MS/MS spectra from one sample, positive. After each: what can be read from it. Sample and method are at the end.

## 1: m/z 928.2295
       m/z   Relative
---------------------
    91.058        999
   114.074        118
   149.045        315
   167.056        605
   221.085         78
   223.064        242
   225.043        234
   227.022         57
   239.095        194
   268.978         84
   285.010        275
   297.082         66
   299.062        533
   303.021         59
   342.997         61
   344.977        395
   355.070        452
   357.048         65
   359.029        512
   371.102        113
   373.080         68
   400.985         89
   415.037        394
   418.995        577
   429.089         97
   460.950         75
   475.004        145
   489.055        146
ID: Likely siloxane background ion. Retention time: 11.8 min.

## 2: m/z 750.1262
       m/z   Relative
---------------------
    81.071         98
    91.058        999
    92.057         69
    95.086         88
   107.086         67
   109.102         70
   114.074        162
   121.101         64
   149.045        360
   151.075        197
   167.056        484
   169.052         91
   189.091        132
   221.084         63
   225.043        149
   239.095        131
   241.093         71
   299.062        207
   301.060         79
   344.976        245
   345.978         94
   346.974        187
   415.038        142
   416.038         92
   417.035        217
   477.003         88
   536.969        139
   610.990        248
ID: Fragments with one fitting formula: 149.045 C5H9O5+, 121.101 C9H13+, 109.102 C8H13+, 107.086 C8H11+, 95.086 C7H11+, 81.071 C6H9+. No confident formula. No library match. Retention time: 11.8 min.

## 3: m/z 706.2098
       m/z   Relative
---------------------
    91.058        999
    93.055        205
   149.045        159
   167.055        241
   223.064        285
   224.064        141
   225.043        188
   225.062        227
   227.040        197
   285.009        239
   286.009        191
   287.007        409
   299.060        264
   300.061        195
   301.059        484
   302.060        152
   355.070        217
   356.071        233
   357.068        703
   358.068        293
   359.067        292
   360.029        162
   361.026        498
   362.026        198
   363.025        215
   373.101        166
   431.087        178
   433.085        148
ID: Fragments with one fitting formula: 149.045 C5H9O5+, 93.055 C3H9O3+. No confident formula. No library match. Retention time: 11.8 min.

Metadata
Source given for the study: environmental samples
MS platform: Q Exactive
Preparation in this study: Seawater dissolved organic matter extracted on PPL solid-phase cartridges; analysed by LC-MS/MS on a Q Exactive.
Setting: coastal survey (SMART)
Extract: PPL solid phase extraction
Material: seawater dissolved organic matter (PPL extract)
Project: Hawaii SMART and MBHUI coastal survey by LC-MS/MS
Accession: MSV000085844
